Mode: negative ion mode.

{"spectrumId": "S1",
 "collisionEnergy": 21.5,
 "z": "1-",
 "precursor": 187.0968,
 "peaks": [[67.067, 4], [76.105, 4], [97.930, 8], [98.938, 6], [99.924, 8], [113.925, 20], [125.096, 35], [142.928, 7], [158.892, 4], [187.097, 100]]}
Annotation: Reads as inorganic or metal-containing ion. This scan alone may not settle the call. Elutes at 3.7 min.

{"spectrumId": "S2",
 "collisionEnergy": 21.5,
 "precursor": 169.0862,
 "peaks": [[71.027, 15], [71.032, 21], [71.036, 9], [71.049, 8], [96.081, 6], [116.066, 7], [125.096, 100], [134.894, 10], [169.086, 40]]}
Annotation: Losses from the precursor: CO2 to 125.096. Elutes at 3.8 min.

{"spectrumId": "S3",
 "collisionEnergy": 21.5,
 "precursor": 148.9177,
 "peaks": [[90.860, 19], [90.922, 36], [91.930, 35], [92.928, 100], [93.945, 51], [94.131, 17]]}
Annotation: Reads as inorganic or metal-containing ion. Elutes at 3.7 min.

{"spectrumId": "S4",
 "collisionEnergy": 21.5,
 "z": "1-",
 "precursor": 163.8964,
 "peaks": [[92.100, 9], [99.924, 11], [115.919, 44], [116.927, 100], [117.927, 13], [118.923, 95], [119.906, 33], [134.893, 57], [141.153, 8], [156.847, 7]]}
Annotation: Reads as inorganic or metal-containing ion. Elutes at 3.7 min.

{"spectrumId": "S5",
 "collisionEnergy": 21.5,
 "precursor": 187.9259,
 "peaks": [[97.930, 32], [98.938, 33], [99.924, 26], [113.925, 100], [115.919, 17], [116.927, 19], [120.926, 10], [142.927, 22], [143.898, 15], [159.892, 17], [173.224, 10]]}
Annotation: Reads as inorganic or metal-containing ion. Elutes at 3.7 min.

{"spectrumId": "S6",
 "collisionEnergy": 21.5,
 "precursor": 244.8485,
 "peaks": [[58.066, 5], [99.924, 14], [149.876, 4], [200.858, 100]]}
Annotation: Reads as inorganic or metal-containing ion. This scan alone may not settle the call. Elutes at 3.7 min.

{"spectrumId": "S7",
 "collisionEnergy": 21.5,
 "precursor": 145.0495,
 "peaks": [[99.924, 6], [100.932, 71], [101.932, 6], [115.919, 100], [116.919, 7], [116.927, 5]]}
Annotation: Reads as inorganic or metal-containing ion. The spectrum may be mixed. Elutes at 3.7 min.

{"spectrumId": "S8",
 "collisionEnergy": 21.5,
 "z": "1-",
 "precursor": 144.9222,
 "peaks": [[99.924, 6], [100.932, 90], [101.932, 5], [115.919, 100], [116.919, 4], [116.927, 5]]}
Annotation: Reads as inorganic or metal-containing ion. Elutes at 3.8 min.

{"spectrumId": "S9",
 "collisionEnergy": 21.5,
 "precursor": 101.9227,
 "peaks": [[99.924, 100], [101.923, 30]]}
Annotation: Reads as inorganic or metal-containing ion. This scan alone may not settle the call. The spectrum may be mixed. Elutes at 3.8 min.

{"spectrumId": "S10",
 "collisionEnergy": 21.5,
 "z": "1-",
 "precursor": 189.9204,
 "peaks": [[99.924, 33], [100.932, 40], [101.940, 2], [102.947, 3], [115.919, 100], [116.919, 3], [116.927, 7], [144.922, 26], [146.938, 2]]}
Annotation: Reads as inorganic or metal-containing ion. Elutes at 3.8 min.

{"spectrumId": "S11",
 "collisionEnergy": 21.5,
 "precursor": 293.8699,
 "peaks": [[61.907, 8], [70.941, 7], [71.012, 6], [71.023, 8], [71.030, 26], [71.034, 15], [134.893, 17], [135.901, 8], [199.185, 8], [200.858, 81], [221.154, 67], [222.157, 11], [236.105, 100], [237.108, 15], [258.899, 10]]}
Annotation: Reads as inorganic or metal-containing ion. The spectrum may be mixed. Elutes at 3.7 min.

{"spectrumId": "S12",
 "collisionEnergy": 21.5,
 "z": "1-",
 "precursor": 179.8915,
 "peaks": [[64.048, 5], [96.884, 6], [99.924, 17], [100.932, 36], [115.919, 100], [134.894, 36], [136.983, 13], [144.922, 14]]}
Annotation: Reads as inorganic or metal-containing ion. Elutes at 3.8 min.

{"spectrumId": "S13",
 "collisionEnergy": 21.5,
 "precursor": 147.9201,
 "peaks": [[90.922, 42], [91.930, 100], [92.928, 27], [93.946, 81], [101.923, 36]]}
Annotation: Reads as inorganic or metal-containing ion. Elutes at 3.7 min.

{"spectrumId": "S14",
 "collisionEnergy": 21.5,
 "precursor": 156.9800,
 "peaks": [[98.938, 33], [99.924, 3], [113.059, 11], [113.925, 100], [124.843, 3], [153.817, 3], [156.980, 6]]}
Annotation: Reads as inorganic or metal-containing ion. Elutes at 3.7 min.

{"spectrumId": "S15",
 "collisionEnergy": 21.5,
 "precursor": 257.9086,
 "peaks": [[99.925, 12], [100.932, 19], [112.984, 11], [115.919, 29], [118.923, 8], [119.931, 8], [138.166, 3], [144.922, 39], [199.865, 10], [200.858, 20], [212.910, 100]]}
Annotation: Reads as inorganic or metal-containing ion. Elutes at 3.7 min.

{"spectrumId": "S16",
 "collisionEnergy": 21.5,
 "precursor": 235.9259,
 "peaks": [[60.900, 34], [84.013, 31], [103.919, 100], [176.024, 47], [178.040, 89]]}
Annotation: Reads as inorganic or metal-containing ion. This scan alone may not settle the call. Elutes at 3.7 min.

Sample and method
Source: Solanum lycopersicum
Mass spectrometer: Thermo Q Exactive Plus Orbitrap
Study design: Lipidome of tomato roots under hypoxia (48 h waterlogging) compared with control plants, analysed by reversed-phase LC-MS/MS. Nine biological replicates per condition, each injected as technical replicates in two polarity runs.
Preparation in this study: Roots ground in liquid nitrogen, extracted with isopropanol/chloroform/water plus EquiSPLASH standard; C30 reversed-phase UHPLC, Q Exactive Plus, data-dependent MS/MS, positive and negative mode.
Treatment: control (no waterlogging)
Extract: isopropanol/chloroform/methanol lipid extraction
Material: roots
Strain: Moneymaker
Method: C30 reversed phase, negative mode
Data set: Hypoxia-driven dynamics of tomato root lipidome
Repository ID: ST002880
